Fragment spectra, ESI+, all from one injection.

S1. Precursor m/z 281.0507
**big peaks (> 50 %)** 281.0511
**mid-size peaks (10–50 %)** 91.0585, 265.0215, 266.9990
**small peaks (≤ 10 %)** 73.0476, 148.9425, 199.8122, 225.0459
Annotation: Reads as siloxane background ion. Confidence 0.95. Retention 1223 s.

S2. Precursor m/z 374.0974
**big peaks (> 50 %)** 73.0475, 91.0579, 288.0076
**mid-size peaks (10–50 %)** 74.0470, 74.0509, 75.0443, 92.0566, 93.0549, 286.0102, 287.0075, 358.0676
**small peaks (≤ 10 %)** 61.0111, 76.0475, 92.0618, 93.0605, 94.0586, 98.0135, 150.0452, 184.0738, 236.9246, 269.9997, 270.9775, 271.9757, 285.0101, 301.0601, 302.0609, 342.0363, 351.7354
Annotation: Fragments with one fitting formula: 93.0549 C3H9O3+, 75.0443 C3H7O2+. Retention 1224 s.

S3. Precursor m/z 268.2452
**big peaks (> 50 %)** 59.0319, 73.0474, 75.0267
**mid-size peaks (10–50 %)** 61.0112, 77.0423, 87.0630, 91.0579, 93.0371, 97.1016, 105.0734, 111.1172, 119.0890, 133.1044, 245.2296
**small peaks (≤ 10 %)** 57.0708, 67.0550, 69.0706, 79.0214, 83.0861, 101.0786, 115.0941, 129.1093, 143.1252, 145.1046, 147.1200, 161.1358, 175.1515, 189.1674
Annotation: Not annotated. Retention 1224 s.

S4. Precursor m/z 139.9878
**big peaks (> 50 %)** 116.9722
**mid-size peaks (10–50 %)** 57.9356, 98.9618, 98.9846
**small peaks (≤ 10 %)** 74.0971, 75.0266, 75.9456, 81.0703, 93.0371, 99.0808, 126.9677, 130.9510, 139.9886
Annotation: Reads as inorganic or metal-containing ion. Confidence 0.80. Retention 1225 s.

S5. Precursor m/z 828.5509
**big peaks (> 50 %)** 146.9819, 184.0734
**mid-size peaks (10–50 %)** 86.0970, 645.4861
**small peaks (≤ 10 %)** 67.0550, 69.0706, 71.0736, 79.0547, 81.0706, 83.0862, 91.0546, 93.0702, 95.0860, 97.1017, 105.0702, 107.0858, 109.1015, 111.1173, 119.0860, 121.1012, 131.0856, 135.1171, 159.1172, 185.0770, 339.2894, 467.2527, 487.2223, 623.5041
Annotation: Ion C46H80NNaO8P+, likely [M+Na]+ of C46H80NO8P; structure open. Likely class: Glycerophospholipids. Confidence 0.83. Retention 1227 s.
Peak formulas, by exact mass: m/z 67.0550 C5H7+ | m/z 69.0706 C5H9+ | m/z 81.0706 C6H9+ | m/z 83.0862 C6H11+ | m/z 86.0970 C5H12N+ | m/z 95.0860 C7H11+ | m/z 146.9819 C2H5NaO4P+ | m/z 339.2894 C19H40NaO3+

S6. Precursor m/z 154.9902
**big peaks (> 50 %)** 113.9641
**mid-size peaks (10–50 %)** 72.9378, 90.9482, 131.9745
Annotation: Reads as inorganic or metal-containing ion. Confidence 0.80. Retention 1233 s.

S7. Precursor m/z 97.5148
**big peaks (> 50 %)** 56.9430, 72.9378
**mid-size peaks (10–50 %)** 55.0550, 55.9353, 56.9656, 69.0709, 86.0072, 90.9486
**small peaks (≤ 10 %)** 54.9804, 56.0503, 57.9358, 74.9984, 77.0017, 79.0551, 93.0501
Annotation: No confident match or formula. Retention 1235 s.

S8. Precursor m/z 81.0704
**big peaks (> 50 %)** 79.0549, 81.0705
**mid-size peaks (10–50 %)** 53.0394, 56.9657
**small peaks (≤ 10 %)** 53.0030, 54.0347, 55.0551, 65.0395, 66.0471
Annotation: Neutral losses: C2H4 to 53.0394. Fragments with one fitting formula: 79.0549 C6H7+. Retention 1235 s.

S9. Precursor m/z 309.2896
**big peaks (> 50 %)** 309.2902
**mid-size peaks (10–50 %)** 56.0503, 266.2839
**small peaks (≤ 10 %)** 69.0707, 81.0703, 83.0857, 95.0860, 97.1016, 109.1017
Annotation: Best ion formula, uncertain: C19H37N2O+. Retention 1236 s.

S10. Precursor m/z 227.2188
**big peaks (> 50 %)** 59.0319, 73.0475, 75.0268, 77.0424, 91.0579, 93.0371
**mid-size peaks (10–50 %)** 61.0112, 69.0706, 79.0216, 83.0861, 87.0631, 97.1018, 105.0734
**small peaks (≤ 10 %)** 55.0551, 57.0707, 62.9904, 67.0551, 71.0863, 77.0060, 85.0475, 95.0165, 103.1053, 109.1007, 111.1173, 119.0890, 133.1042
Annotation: Unassigned. Retention 1237 s.

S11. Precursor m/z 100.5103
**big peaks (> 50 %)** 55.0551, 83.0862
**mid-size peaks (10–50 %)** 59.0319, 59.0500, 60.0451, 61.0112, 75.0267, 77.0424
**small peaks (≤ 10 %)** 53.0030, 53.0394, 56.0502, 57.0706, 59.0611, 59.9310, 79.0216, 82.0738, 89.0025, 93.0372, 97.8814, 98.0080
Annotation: Unknown. Retention 1237 s.

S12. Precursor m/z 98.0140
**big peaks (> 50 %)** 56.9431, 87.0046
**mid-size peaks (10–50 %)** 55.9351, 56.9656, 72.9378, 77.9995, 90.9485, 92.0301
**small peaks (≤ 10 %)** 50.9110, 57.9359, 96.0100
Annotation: Reads as inorganic or metal-containing ion. Confidence 0.80. Retention 1238 s.

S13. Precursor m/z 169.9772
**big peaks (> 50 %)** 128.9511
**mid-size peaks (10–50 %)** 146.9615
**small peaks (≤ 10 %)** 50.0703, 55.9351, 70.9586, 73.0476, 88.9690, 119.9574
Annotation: Reads as inorganic or metal-containing ion. Confidence 0.80. Retention 1239 s.

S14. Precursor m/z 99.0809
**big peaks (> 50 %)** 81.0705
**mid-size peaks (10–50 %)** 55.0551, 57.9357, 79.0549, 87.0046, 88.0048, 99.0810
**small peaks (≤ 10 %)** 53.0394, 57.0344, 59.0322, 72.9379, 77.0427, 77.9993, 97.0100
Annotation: Ion C6H11O+, likely [M+H]+ of C6H10O; structure open. Confidence 0.78. Retention 1240 s.
Peak formulas, by exact mass: m/z 53.0394 C4H5+ | m/z 55.0551 C4H7+ | m/z 57.0344 C3H5O+ | m/z 81.0705 C6H9+ | m/z 99.0810 C6H11O+ (precursor)
Ranked candidates for C6H10O [M+H]+: 10% Cyclohexanone, O=C1CCCCC1 | 90% none of these

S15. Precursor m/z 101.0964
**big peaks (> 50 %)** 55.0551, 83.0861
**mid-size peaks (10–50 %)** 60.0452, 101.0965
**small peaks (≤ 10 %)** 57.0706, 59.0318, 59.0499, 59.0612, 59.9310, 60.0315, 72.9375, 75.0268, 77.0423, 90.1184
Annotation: Ion C6H13O+, likely [M+H]+ of C6H12O; structure open. Confidence 0.88. Retention 1241 s.
Peak formulas, by exact mass: m/z 55.0551 C4H7+ | m/z 59.0499 C3H7O+ | m/z 83.0861 C6H11+ | m/z 101.0965 C6H13O+ (precursor)
Ranked candidates for C6H12O [M+H]+: 12% Ethyl isopropyl ketone, CCC(=O)C(C)C | 3% Methyl isobutyl ketone, CC(=O)CC(C)C | 85% none of these

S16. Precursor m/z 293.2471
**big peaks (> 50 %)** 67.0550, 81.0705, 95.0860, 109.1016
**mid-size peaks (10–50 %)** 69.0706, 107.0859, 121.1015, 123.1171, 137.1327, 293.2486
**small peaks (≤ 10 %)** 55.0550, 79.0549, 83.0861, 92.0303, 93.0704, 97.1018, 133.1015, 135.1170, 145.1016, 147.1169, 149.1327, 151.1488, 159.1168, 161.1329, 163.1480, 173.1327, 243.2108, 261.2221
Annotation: A weak lead: FA 18:3 methyl ester, C19H32O2, [M+H]+. Confidence 0.84. Retention 1241 s.
Peak formulas, by exact mass: m/z 55.0550 C4H7+ | m/z 67.0550 C5H7+ | m/z 69.0706 C5H9+ | m/z 79.0549 C6H7+ | m/z 81.0705 C6H9+ | m/z 83.0861 C6H11+ | m/z 93.0704 C7H9+ | m/z 95.0860 C7H11+ | m/z 97.1018 C7H13+ | m/z 107.0859 C8H11+ | m/z 109.1016 C8H13+ | m/z 121.1015 C9H13+ | m/z 123.1171 C9H15+ | m/z 133.1015 C10H13+ | m/z 135.1170 C10H15+ | m/z 137.1327 C10H17+ | m/z 145.1016 C11H13+ | m/z 147.1169 C11H15+ | m/z 149.1327 C11H17+ | m/z 151.1488 C11H19+ | m/z 159.1168 C12H15+ | m/z 161.1329 C12H17+ | m/z 163.1480 C12H19+ | m/z 243.2108 C18H27+ | m/z 261.2221 C18H29O+ | m/z 293.2486 C19H33O2+ (precursor)

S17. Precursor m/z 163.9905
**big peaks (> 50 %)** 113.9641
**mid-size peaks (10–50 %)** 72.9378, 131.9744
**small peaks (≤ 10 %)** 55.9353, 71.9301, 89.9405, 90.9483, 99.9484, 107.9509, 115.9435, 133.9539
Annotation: Reads as inorganic or metal-containing ion. Confidence 0.80. Retention 1242 s.

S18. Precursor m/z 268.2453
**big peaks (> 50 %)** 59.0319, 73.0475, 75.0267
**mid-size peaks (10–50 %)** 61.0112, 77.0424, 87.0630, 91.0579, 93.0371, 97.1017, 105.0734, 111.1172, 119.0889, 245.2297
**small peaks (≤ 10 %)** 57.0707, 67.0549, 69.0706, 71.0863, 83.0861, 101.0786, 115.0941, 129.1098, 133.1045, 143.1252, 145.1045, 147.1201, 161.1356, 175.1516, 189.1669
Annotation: Not annotated. Retention 1245 s.

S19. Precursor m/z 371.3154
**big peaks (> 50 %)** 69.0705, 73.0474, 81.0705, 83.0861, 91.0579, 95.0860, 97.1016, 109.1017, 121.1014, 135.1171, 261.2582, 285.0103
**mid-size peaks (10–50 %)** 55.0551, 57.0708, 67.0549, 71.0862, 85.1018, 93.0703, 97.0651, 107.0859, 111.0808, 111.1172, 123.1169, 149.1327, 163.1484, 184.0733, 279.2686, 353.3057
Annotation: Ion C22H43O4+, likely [M+H]+ of C22H42O4; structure open. Confidence 0.99. Retention 1245 s.
Peak formulas, by exact mass: m/z 55.0551 C4H7+ | m/z 57.0708 C4H9+ | m/z 67.0549 C5H7+ | m/z 69.0705 C5H9+ | m/z 71.0862 C5H11+ | m/z 81.0705 C6H9+ | m/z 83.0861 C6H11+ | m/z 85.1018 C6H13+ | m/z 93.0703 C7H9+ | m/z 95.0860 C7H11+ | m/z 97.0651 C6H9O+ | m/z 97.1016 C7H13+ | m/z 107.0859 C8H11+ | m/z 109.1017 C8H13+ | m/z 111.0808 C7H11O+ | m/z 111.1172 C8H15+ | m/z 121.1014 C9H13+ | m/z 123.1169 C9H15+ | m/z 135.1171 C10H15+ | m/z 149.1327 C11H17+ | m/z 163.1484 C12H19+ | m/z 261.2582 C19H33+ | m/z 279.2686 C19H35O+ | m/z 353.3057 C22H41O3+

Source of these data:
Source: Caenorhabditis elegans
Mass spectrometer: Q Exactive HF
Preparation in this study: Methanol extraction of lyophilized worm pellets or spent medium; Vanquish UHPLC, Hypersil GOLD C18, water-acetonitrile with 0.1% formic acid; Q Exactive HF, positive mode, MS2 acquisition.
Genotype: glo-1 null mutant
Method: MS2 acquisition: top5
Material: worm body (endo-metabolome)
Study: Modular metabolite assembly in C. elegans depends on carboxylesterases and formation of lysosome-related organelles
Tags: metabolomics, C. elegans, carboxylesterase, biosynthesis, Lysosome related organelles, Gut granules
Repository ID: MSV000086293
